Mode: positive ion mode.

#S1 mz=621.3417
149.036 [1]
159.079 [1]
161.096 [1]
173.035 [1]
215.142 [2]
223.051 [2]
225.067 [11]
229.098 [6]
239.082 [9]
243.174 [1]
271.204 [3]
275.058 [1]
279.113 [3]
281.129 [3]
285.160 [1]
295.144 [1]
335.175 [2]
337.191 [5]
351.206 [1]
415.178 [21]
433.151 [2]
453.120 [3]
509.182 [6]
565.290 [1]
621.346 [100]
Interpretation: Tentative formulas, best first: C34H55O6P2+ (score 0.55, explains 83%). Top candidate: [M+H]+ of C34H54O6P2. Assuming C34H55O6P2+: main product ions: 415.178 C20H33O5P2+, 351.206 C20H32O3P+, 337.191 C19H30O3P+, 335.175 C19H28O3P+, 295.144 C16H24O3P+, 285.160 C15H26O3P+, 281.129 C15H22O3P+, 279.113 C15H20O3P+, 271.204 C19H27O+, 239.082 C12H16O3P+, 229.098 C11H18O3P+, 225.067 C11H14O3P+, 223.051 C11H12O3P+, 215.142 C15H19O+, 161.096 C11H13O+. Elutes at 2666 s.

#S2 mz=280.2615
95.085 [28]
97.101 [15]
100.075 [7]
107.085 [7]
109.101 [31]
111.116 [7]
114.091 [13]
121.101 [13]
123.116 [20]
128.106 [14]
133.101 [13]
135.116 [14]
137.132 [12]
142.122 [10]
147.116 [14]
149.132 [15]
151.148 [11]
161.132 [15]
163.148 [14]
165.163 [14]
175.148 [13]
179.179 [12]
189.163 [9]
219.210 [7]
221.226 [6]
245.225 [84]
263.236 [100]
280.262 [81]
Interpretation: Ion C18H34NO+, likely [M+H]+ of C18H33NO; structure open. Class: Fatty Acyls. Elutes at 2696 s.
Peaks: 95.085 C7H11+; 97.101 C7H13+; 100.075 C5H10NO+; 107.085 C8H11+; 109.101 C8H13+; 111.116 C8H15+; 114.091 C6H12NO+; 121.101 C9H13+; 123.116 C9H15+; 128.106 C7H14NO+; 133.101 C10H13+; 135.116 C10H15+; 137.132 C10H17+; 142.122 C8H16NO+; 147.116 C11H15+; 149.132 C11H17+; 151.148 C11H19+; 163.148 C12H19+; 165.163 C12H21+; 179.179 C13H23+; 219.210 C16H27+; 221.226 C16H29+; 245.225 C18H29+; 263.236 C18H31O+; 280.262 C18H34NO+ precursor

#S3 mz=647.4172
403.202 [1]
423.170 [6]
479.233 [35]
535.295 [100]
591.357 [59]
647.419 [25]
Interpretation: Losses from the precursor: C4H8 to 591.357. Tentative formulas, best first: C30H63O14+ (score 0.67, explains 96%). Top candidate: [M+H]+ of C30H62O14. Assuming C30H63O14+: peaks explained: 591.357 C26H55O14+, 535.295 C22H47O14+, 479.233 C18H39O14+, 423.170 C14H31O14+. Elutes at 2791 s.

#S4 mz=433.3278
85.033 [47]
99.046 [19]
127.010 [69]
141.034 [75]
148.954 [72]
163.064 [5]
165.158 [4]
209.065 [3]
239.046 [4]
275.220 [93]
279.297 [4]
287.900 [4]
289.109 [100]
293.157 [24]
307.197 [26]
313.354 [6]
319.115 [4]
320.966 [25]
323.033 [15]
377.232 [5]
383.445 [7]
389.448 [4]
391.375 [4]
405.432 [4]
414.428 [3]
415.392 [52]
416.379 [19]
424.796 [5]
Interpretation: Ion formula probably C27H45O4+. Some main peaks are unassigned, so the spectrum may be mixed. Elutes at 2799 s.

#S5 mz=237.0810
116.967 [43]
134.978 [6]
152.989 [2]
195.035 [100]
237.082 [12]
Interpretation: Probably not a sample metabolite as such: calcium adduct ion, CaC8H21O3S+. Elutes at 3052 s.

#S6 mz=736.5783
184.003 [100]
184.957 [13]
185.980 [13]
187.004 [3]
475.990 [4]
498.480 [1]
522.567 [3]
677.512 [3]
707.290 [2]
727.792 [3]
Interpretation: Ion formula probably C40H83NO8P+. This scan alone may not settle the call. Elutes at 3144 s.

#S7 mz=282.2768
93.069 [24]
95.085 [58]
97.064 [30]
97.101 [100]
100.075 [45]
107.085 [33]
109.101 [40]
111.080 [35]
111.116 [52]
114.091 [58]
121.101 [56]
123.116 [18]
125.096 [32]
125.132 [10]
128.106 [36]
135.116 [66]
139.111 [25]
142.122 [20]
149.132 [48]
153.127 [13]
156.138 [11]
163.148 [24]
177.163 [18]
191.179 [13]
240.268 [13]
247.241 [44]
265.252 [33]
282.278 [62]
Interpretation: Tentatively the lipid FA 18:1 amide (C18H35NO, [M+H]+). Elutes at 3166 s.
Peaks: 93.069 C7H9+; 95.085 C7H11+; 97.064 C6H9O+; 97.101 C7H13+; 100.075 C5H10NO+; 107.085 C8H11+; 109.101 C8H13+; 111.080 C7H11O+; 111.116 C8H15+; 114.091 C6H12NO+; 121.101 C9H13+; 123.116 C9H15+; 125.096 C8H13O+; 125.132 C9H17+; 128.106 C7H14NO+; 135.116 C10H15+; 139.111 C9H15O+; 142.122 C8H16NO+; 149.132 C11H17+; 153.127 C10H17O+; 156.138 C9H18NO+; 240.268 C16H34N+; 247.241 C18H31+; 265.252 C18H33O+; 282.278 C18H36NO+ precursor

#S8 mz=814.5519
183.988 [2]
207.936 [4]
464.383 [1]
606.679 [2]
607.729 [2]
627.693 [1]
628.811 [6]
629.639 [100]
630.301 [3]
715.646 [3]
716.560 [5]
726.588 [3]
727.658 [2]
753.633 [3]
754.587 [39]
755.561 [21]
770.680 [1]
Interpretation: Ion formula probably C44H81NO10P+. This scan alone may not settle the call. Some main peaks are unassigned, so the spectrum may be mixed. Elutes at 3243 s.

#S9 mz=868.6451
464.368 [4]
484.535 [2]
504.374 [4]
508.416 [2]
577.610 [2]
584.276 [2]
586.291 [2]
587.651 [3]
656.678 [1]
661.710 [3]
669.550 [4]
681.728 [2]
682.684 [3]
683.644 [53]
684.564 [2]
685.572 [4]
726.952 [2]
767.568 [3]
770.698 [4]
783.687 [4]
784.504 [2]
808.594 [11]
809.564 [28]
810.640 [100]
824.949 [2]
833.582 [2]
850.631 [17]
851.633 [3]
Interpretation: Ion formula probably C49H90NO11+. Elutes at 3388 s.

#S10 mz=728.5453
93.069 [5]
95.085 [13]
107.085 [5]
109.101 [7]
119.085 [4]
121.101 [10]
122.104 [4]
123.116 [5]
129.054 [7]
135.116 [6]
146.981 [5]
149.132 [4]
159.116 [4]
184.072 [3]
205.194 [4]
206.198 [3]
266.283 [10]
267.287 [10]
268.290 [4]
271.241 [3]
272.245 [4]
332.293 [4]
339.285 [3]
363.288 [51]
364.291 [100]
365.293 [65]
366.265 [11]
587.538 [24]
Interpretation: Low-mass fragments fit 135.116 C10H15+, 129.054 C6H9O3+, 121.101 C9H13+, 109.101 C8H13+, 95.085 C7H11+, 93.069 C7H9+. Elutes at 3421 s.

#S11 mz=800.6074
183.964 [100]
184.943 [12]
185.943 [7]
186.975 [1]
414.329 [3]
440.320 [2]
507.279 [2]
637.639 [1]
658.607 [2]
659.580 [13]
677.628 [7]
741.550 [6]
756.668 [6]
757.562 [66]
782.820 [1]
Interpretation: Ion formula probably C45H87NO8P+. Elutes at 3500 s.
Peaks: 183.964 C2H3NO7P+; 185.943 CHNO8P+

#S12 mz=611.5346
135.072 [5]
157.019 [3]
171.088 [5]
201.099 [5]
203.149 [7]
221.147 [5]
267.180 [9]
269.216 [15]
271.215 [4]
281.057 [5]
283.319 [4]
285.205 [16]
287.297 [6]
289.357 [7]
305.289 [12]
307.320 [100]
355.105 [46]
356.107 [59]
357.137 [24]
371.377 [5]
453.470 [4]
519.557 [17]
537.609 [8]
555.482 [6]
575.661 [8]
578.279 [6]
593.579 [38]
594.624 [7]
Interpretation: Reads as siloxane background ion. This scan alone may not settle the call. Elutes at 3514 s.

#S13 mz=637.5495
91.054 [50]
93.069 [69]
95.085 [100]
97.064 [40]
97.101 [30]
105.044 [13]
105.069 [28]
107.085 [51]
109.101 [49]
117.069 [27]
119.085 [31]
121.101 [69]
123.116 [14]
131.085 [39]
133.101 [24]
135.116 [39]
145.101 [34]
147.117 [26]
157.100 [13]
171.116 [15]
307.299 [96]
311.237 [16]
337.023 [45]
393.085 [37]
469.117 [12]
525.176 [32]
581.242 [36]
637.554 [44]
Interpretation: Ion formula probably C43H73O3+. Elutes at 3519 s.
Peaks: 91.054 C7H7+; 93.069 C7H9+; 95.085 C7H11+; 97.064 C6H9O+; 97.101 C7H13+; 105.069 C8H9+; 107.085 C8H11+; 109.101 C8H13+; 117.069 C9H9+; 119.085 C9H11+; 121.101 C9H13+; 123.116 C9H15+; 131.085 C10H11+; 133.101 C10H13+; 135.116 C10H15+; 145.101 C11H13+; 147.117 C11H15+; 157.100 C12H13+; 171.116 C13H15+; 307.299 C21H39O+; 311.237 C22H31O+; 637.554 C43H73O3+ precursor

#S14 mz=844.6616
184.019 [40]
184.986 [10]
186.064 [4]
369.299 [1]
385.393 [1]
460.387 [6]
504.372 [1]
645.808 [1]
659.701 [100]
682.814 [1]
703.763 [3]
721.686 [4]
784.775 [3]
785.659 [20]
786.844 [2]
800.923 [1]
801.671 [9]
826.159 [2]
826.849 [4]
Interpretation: Ion formula probably C48H93NO8P+. What was isolated is the M+2 isotope of that ion. Elutes at 3746 s.

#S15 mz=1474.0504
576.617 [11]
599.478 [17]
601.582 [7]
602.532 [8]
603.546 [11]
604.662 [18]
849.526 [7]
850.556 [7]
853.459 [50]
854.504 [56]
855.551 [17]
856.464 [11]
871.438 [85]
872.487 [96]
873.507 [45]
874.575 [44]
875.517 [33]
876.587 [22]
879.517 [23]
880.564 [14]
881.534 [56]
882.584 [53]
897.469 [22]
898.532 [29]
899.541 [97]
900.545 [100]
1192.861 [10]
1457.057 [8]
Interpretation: Ion formula probably C81H152NO17P2+. What was isolated is the M+1 isotope of that ion. Elutes at 4068 s.

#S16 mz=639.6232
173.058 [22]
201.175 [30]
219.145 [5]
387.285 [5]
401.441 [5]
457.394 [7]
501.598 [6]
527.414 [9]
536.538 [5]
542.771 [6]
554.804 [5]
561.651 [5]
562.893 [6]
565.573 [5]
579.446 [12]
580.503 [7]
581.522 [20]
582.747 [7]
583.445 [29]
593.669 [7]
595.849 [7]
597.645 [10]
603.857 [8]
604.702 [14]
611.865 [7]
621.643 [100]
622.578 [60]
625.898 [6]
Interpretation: Reads as inorganic or metal-containing ion. Elutes at 4104 s.

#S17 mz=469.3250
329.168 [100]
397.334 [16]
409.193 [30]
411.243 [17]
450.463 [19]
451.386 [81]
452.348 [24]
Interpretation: The ion is C28H46NaO4+. This ion alone may not settle the call. Elutes at 4133 s.

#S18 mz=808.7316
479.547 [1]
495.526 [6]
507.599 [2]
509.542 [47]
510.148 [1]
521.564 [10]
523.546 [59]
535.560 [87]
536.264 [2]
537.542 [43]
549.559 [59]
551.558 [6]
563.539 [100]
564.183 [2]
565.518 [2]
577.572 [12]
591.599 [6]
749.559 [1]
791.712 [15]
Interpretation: Ion formula probably C50H98NO6+. Elutes at 4204 s.

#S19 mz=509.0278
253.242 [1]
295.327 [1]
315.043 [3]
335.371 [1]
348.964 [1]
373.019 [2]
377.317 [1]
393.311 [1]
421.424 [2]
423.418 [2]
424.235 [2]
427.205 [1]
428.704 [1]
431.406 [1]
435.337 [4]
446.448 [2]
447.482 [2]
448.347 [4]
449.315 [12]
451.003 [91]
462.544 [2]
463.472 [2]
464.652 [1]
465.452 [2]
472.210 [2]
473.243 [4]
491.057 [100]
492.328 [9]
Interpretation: Reads as inorganic or metal-containing ion. This scan alone may not settle the call. Elutes at 4634 s.

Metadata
Source: Homo sapiens
Mass spectrometer: LTQ Orbitrap Velos
Run details: material: Calu-3 2B4 cells; treatment: icMERS-CoV infection; time: 3 hours; method: lipidomics, positive mode
Dataset: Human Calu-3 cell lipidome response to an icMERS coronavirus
